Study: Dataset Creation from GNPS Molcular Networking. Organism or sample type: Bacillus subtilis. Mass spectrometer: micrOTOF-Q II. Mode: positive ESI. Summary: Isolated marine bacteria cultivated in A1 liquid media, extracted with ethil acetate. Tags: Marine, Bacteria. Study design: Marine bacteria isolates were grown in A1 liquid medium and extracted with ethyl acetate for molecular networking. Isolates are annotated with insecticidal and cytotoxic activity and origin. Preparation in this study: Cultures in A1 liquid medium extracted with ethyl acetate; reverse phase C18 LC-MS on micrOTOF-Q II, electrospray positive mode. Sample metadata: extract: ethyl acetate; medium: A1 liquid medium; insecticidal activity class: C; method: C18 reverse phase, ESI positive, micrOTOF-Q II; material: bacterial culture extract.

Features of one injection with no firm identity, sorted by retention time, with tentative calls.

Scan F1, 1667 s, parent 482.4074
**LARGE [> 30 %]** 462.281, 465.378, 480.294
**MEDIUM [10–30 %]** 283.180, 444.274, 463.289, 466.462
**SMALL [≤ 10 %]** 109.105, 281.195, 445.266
Ion formula probably C25H56NO7+. A better scan would help confirm this. Much of the strong signal is not assigned to this ion.

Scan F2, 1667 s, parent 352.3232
**LARGE [> 30 %]** 335.294 [C22H39O2+ (loss of NH3)]
**MEDIUM [10–30 %]** 93.065, 95.079, 109.102 [C8H13+], 289.285 [C21H37+ (loss of CH5NO2)], 336.291 [C21H38NO2+ (loss of CH4)]
**SMALL [≤ 10 %]** 107.078, 115.085, 299.274 [C22H35+ (loss of 2 H2O + NH3)], 317.283 [C22H37O+ (loss of H2O + NH3)]
Ion formula probably C22H42NO2+.

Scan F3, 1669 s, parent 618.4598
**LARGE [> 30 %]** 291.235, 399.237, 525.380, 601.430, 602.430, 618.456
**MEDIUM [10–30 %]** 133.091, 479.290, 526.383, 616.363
Ion formula probably C33H64NO9+. A better scan would help confirm this.

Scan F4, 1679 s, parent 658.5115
**LARGE [> 30 %]** 459.278 [C20H43O11+], 658.511 [C33H72NO11+ (precursor)]
**MEDIUM [10–30 %]** 460.273 [C19H42NO11+], 523.248, 641.483 [C33H69O11+ (loss of NH3)], 642.475 [C32H68NO11+ (loss of CH4)]
**SMALL [≤ 10 %]** 109.099 [C8H13+], 270.028, 322.269 [C20H36NO2+], 524.239
Ion formula probably C33H72NO11+. Class: Organooxygen compounds. A better scan would help confirm this.

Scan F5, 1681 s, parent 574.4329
**LARGE [> 30 %]** 269.178, 291.232 [C19H31O2+], 335.254, 337.205, 355.210, 481.354 [C28H49O6+ (loss of C3H11NO2)], 557.401 [C31H57O8+ (loss of NH3)], 558.410
**MEDIUM [10–30 %]** 331.259, 336.261
Ion formula probably C31H60NO8+.

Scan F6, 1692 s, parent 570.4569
**LARGE [> 30 %]** 371.227 [C16H35O9+], 499.257
**MEDIUM [10–30 %]** 372.226, 500.250, 531.286, 553.434 [C29H61O9+ (loss of NH3)], 554.432
**SMALL [≤ 10 %]** 133.086 [C6H13O3+], 327.194, 365.325
C29H64NO9+; most likely C29H60O9 as [M+NH4]+. No structure assigned. Class: Organooxygen compounds. A better scan would help confirm this.
Chance of each structure for C29H60O9 [M+NH4]+: 0.17 CCCCCCCCCCCCCOCCOCCOCCOCCOCCOCCOCCOCCO | 0.83 not listed

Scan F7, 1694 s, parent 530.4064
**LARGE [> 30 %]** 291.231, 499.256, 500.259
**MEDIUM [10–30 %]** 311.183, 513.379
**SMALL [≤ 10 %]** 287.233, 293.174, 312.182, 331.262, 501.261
Ion formula probably C29H56NO7+. A better scan would help confirm this. Much of the strong signal is not assigned to this ion.

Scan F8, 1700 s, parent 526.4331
**LARGE [> 30 %]** 327.202 [C14H31O8+], 509.406 [C27H57O8+ (loss of NH3)]
**MEDIUM [10–30 %]** 510.411, 524.265, 526.433 [C27H60NO8+ (precursor)]
**SMALL [≤ 10 %]** 133.090, 291.240, 301.278, 311.187, 328.205
C27H60NO8+; most likely C27H56O8 as [M+NH4]+. No structure assigned. Class: Organooxygen compounds. A better scan would help confirm this.
Chance of each structure for C27H56O8 [M+NH4]+: 0.17 CCCCCCCCCCCCCOCCOCCOCCOCCOCCOCCOCCO | 0.06 CC(C)CCCCCCCCCCOCCOCCOCCOCCOCCOCCOCCO | 0.77 not listed

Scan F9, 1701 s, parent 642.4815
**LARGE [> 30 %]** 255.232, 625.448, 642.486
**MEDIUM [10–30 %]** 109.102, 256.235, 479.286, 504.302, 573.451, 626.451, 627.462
Precursor loses NH3 to 625.448. Low-mass fragments fit 109.102 C8H13+.

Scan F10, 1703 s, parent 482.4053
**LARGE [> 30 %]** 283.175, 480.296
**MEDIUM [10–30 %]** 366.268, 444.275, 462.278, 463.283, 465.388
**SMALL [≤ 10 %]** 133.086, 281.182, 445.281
Composition C25H56NO7+; not identified further. A better scan would help confirm this.

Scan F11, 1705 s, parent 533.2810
**LARGE [> 30 %]** 433.155 [C28H21N2O3+], 533.280 [C35H37N2O3+ (precursor)]
**MEDIUM [10–30 %]** 434.159
**SMALL [≤ 10 %]** 405.135, 419.152, 420.151, 435.166 [C28H23N2O3+ (loss of C7H14)], 437.124, 447.170 [C29H23N2O3+ (loss of C6H14)], 477.221
C35H37N2O3+; most likely C35H36N2O3 as [M+H]+. No structure assigned. Class: Benzopyrans.
Chance of each structure for C35H36N2O3 [M+H]+: 0.30 2-Anilino-3-methyl-6-(dibutylamino)fluoran, CCCCN(CCCC)c1ccc2c(c1)Oc1cc(C)c(Nc3ccccc3)cc1C21OC(=O)c2ccccc21 | 0.05 CCCCN(CCCC)c1ccc2c(c1)Oc1cc(Nc3ccccc3)c(C)cc1C21OC(=O)c2ccccc21 | 0.03 CCCCN(CCCC)c1ccc2c(c1)C1(OC(=O)c3ccccc31)c1cc(Nc3ccccc3)c(C)cc1O2 | 0.62 not listed

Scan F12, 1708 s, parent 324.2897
**LARGE [> 30 %]** 324.290 [C20H38NO2+ (precursor)]
**MEDIUM [10–30 %]** 306.279 [C20H36NO+ (loss of H2O)]
**SMALL [≤ 10 %]** 94.061, 96.078, 108.078, 109.085, 278.282 [C19H36N+ (loss of CH2O2)], 296.295 [C19H38NO+ (loss of CO)], 297.297, 307.280
Ion formula probably C20H38NO2+.

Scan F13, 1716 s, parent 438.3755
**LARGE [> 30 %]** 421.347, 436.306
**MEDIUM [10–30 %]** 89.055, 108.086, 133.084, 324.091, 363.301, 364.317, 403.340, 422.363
Precursor loses NH3 to 421.347.

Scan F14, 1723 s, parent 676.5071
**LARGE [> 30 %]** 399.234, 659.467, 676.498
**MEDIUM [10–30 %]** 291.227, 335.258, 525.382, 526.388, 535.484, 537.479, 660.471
Precursor loses C2H8NO4P to 535.484.

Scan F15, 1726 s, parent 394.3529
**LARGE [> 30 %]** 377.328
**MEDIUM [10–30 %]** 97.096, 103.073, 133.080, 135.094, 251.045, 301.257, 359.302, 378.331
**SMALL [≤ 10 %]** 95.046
Unassigned.

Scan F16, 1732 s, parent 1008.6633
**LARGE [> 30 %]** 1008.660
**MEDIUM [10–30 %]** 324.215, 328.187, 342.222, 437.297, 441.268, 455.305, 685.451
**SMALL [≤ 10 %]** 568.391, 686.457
Tentatively CC(C)CCCCCCCCC1CC(=O)NC(CCC(=O)O)C(=O)NC(CC(C)C)C(=O)NC(CC(C)C)C(=O)NC(C(C)C)C(=O)NC(CC(=O)O)C(=O)NC(CC(C)C)C(=O)NC(C(C)C)C(=O)O1 or a related isomer (C51H89N7O13, [M+H]+).

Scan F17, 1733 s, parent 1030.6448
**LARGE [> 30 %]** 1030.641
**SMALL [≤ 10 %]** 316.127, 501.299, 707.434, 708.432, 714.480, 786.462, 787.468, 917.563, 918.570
Tentatively CC(C)CCCCCCCCC1CC(=O)NC(CCC(=O)O)C(=O)NC(CC(C)C)C(=O)NC(CC(C)C)C(=O)NC(C(C)C)C(=O)NC(CC(=O)O)C(=O)NC(CC(C)C)C(=O)NC(C(C)C)C(=O)O1 or a related isomer (C51H89N7O13, [M+Na]+). Another ion of the same compound would help confirm this.

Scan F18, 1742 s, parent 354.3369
**LARGE [> 30 %]** 111.114, 291.307, 309.315 [C21H41O+ (loss of CH3NO)], 319.301 [C22H39O+ (loss of H2O + NH3)], 337.317, 338.318
**MEDIUM [10–30 %]** 95.084 [C7H11+], 109.109, 301.290 [C22H37+ (loss of 2 H2O + NH3)], 310.306 [C20H40NO+ (loss of C2H4O)]
Ion formula probably C22H44NO2+.

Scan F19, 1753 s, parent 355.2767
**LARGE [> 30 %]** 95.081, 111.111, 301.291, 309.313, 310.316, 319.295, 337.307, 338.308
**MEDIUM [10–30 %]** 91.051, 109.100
Unknown.

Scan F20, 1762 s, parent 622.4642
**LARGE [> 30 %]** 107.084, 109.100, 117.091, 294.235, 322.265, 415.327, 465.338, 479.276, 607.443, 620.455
Formula candidates: C36H64NO7+ 0.09.

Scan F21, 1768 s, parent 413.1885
**LARGE [> 30 %]** 273.028 [C12H11NaO4P+]
**MEDIUM [10–30 %]** 274.029, 314.059, 350.269
**SMALL [≤ 10 %]** 100.111, 361.328, 372.270, 376.301, 397.273, 411.334
Ion formula probably C22H31NaO4P+. Another ion of the same compound would help confirm this.

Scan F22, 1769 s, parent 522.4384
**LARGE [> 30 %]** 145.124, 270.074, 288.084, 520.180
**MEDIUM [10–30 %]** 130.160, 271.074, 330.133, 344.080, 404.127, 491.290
Low-mass fragments fit 130.160 C8H20N+.

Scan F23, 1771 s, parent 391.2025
**LARGE [> 30 %]** 251.047 [C12H12O4P+], 389.302
**MEDIUM [10–30 %]** 95.045, 109.060, 153.073, 252.048
**SMALL [≤ 10 %]** 91.054 [C7H7+], 133.094, 149.027, 152.061
[M+H]+ of C22H31O4P; probably Isodecyl diphenyl phosphate, CC(C)CCCCCCCOP(=O)(Oc1ccccc1)Oc1ccccc1 or a near isomer. Class: Organic phosphoric acids and derivatives.
Chance of each structure for C22H31O4P [M+H]+: 0.43 Isodecyl diphenyl phosphate, CC(C)CCCCCCCOP(=O)(Oc1ccccc1)Oc1ccccc1 | 0.10 3,7-dimethyloctyl diphenyl phosphate, CC(C)CCCC(C)CCOP(=O)(Oc1ccccc1)Oc1ccccc1 | 0.04 decyl diphenyl phosphate, CCCCCCCCCCOP(=O)(Oc1ccccc1)Oc1ccccc1 | 0.43 not listed

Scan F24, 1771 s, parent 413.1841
**LARGE [> 30 %]** 273.028 [C12H11NaO4P+], 413.185 [C22H31NaO4P+ (precursor)]
**MEDIUM [10–30 %]** 350.268
**SMALL [≤ 10 %]** 95.087, 105.073, 274.023, 366.282, 377.341, 384.308, 411.288
Ion formula probably C22H31NaO4P+. Another ion of the same compound would help confirm this.

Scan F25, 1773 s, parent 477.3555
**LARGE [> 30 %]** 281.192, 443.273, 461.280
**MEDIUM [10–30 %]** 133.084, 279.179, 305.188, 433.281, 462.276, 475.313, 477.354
No confident match or formula.

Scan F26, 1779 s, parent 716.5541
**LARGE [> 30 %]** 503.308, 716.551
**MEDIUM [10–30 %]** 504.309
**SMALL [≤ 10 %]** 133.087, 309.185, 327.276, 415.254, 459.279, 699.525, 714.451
Formula candidates: C42H74N3O6+ 0.32.

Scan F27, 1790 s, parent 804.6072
**LARGE [> 30 %]** 804.603 [C40H86NO14+ (precursor)]
**MEDIUM [10–30 %]** 413.189, 414.189, 787.580 [C40H83O14+ (loss of NH3)], 788.576 [C39H82NO14+ (loss of CH4)]
**SMALL [≤ 10 %]** 133.084 [C6H13O3+], 329.309, 415.185, 418.151, 789.588
Ion formula probably C40H86NO14+. Class: Organooxygen compounds.

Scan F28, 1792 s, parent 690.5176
**LARGE [> 30 %]** 481.350, 673.489 [C37H69O10+ (loss of NH3)], 690.510 [C37H72NO10+ (precursor)]
**MEDIUM [10–30 %]** 335.257 [C21H35O3+], 337.199 [C19H29O5+], 355.209 [C19H31O6+], 482.350, 674.485 [C36H68NO10+ (loss of CH4)]
**SMALL [≤ 10 %]** 539.393, 688.528
Ion formula probably C37H72NO10+.

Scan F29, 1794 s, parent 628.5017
**LARGE [> 30 %]** 415.255 [C18H39O10+], 628.497 [C32H70NO10+ (precursor)]
**MEDIUM [10–30 %]** 283.266, 416.255
**SMALL [≤ 10 %]** 309.199, 327.200 [C14H31O8+], 371.235, 417.257, 479.284, 611.469 [C32H67O10+ (loss of NH3)]
Ion formula probably C32H70NO10+. The call may need more than this one scan.
Chance of each structure for C32H66O10 [M+NH4]+: 0.28 CCCCCCCCCCCCCCOCCOCCOCCOCCOCCOCCOCCOCCOCCO | 0.72 not listed

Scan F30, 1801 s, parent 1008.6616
**LARGE [> 30 %]** 1008.661 [C51H90N7O13+ (precursor)]
**MEDIUM [10–30 %]** 328.186, 342.225, 343.217, 455.304
**SMALL [≤ 10 %]** 283.194 [C10H27N4O5+], 324.215, 437.299, 441.263, 685.447
[M+H]+ of C51H89N7O13; probably Surfactin A, CC(C)CCCCCCCC1CC(=O)NC(CCC(=O)O)C(=O)NC(CC(C)C)C(=O)NC(CC(C)C)C(=O)NC(C(C)C)C(=O)NC(CC(=O)O)C(=O)NC(CC(C)C)C(=O)NC(CC(C)C)C(=O)O1 or a near isomer. Class: Peptidomimetics.
Chance of each structure for C51H89N7O13 [M+H]+: 0.43 Surfactin A, CC(C)CCCCCCCC1CC(=O)NC(CCC(=O)O)C(=O)NC(CC(C)C)C(=O)NC(CC(C)C)C(=O)NC(C(C)C)C(=O)NC(CC(=O)O)C(=O)NC(CC(C)C)C(=O)NC(CC(C)C)C(=O)O1 | 0.13 CCC(C)CCCCCCC1CC(=O)NC(CCC(=O)O)C(=O)NC(CC(C)C)C(=O)NC(CC(C)C)C(=O)NC(C(C)C)C(=O)NC(CC(=O)O)C(=O)NC(CC(C)C)C(=O)NC(CC(C)C)C(=O)O1 | 0.44 not listed

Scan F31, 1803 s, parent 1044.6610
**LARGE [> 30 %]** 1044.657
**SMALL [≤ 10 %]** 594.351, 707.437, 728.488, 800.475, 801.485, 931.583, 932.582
Tentatively Surfactin B, CC(C)CCCCCCCCC1CC(=O)NC(CCC(=O)O)C(=O)NC(CC(C)C)C(=O)NC(CC(C)C)C(=O)NC(C(C)C)C(=O)NC(CC(=O)O)C(=O)NC(CC(C)C)C(=O)NC(CC(C)C)C(=O)O1 or a related isomer (C52H91N7O13, [M+Na]+). Another ion of the same compound would help confirm this.

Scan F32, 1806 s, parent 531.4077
**LARGE [> 30 %]** 104.998, 345.209 [C18H33O4S+]
**MEDIUM [10–30 %]** 273.189 [C15H29O2S+], 346.211, 529.380
**SMALL [≤ 10 %]** 105.066, 123.001, 327.195, 445.263, 528.526
Tentatively CCCCCCCCCCCCOC(=O)CCSCCC(=O)OCCCCCCC(O)CCCCC or a related isomer (C30H58O5S, [M+H]+). Class: Carboxylic acids and derivatives.
Chance of each structure for C30H58O5S [M+H]+: 0.30 Didodecyl 3,3'-sulphinylbispropionate, CCCCCCCCCCCCOC(=O)CC[S+]([O-])CCC(=O)OCCCCCCCCCCCC | 0.04 CCCCCCCCCCCCOC(=O)CCSCCC(=O)OCCCCCCC(O)CCCCC | 0.66 not listed

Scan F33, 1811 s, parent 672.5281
**LARGE [> 30 %]** 655.499 [C34H71O11+ (loss of NH3)], 672.526 [C34H74NO11+ (precursor)]
**MEDIUM [10–30 %]** 656.501
**SMALL [≤ 10 %]** 133.084 [C6H13O3+], 285.277 [C18H37O2+], 309.189 [C14H29O7+], 329.304 [C20H41O3+], 459.285, 611.477, 657.499
Tentatively CCCCCCCCCCCCCCOCCOCCOCCOCCOCCOCCOCCOCCOCCOCCO or a related isomer (C34H70O11, [M+NH4]+). Class: Organooxygen compounds.
Chance of each structure for C34H70O11 [M+NH4]+: 0.53 CCCCCCCCCCCCCCOCCOCCOCCOCCOCCOCCOCCOCCOCCOCCO | 0.47 not listed

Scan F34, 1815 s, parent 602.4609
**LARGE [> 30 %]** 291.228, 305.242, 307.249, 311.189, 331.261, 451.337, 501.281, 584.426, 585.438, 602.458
Unknown.
